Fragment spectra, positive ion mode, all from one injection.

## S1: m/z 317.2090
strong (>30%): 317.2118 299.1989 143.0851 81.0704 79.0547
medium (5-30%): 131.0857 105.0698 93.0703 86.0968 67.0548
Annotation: Neutral losses: H2O to 299.1989. Fragments with one fitting formula: 131.0857 C10H11+, 93.0703 C7H9+, 86.0968 C5H12N+, 81.0704 C6H9+, 79.0547 C6H7+, 67.0548 C5H7+. Commonly read as 86.0968 (leucine or isoleucine immonium), though other structures fit. Ranked ion formulas (unconfirmed): C15H29N2O5+ 0.16. RT = 4.4 min

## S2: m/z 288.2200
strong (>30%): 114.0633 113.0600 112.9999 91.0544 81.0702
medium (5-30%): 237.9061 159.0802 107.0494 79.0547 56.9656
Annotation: Fragments with one fitting formula: 81.0702 C6H9+, 79.0547 C6H7+. RT = 4.4 min

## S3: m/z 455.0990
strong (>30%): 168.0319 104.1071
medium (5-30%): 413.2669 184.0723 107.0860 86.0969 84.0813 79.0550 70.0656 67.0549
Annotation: Fragments with one fitting formula: 107.0860 C8H11+, 104.1071 C5H14NO+, 86.0969 C5H12N+, 84.0813 C5H10N+, 79.0550 C6H7+, 70.0656 C4H8N+, 67.0549 C5H7+. Commonly read as 104.1071 (choline), though other structures fit. RT = 4.4 min

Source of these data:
Sample origin: Papio
Mass spectrometer: Q Exactive
Preparation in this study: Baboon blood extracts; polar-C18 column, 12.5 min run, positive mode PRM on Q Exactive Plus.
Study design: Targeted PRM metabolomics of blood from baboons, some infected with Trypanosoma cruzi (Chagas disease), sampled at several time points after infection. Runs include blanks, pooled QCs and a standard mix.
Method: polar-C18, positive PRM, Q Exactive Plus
Material: blood
Study: Massive UTEP BB Pos PRM 04192019
